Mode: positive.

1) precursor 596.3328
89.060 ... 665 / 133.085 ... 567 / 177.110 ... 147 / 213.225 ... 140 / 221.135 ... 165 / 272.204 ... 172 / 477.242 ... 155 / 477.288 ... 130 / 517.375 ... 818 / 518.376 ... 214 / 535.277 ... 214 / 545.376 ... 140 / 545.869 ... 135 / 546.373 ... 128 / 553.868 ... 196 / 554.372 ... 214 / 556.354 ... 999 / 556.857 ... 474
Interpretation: Low-mass fragments fit 89.060 C4H9O2+. Often a marker: 89.060 (polyethylene glycol unit); isomers are possible. Observed at 342 s.

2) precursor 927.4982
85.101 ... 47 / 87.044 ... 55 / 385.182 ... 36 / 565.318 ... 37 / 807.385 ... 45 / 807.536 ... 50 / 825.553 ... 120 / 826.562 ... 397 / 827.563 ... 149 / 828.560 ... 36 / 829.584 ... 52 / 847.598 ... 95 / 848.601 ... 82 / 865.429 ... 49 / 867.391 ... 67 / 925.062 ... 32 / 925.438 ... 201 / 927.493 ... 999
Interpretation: Low-mass fragments fit 87.044 C4H7O2+, 85.101 C6H13+. Observed at 359 s.

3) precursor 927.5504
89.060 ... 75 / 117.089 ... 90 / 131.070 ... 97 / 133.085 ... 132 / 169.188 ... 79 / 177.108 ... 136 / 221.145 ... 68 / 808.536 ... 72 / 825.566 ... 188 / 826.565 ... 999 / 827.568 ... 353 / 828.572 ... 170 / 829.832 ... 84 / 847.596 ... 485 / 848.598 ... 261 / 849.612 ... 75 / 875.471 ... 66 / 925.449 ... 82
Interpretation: Losses from the precursor: SO3 to 847.596. Low-mass fragments fit 89.060 C4H9O2+. Observed at 338 s.

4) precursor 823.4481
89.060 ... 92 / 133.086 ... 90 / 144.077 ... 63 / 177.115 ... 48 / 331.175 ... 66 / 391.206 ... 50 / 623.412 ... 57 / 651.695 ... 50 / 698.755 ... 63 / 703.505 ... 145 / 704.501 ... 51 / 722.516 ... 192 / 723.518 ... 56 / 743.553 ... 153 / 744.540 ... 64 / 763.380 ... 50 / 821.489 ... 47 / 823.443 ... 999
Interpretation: Low-mass fragments fit 89.060 C4H9O2+. Often a marker: 89.060 (polyethylene glycol unit); isomers are possible. Observed at 364 s.

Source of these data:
Sample origin: Homo sapiens
Acquired on: maXis impact HD
Method: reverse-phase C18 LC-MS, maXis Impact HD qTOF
Material: stool (fecal swab)
Extract: 90% ethanol-water
Data set: American Gut Phase 1 - Metabolomics
Accession: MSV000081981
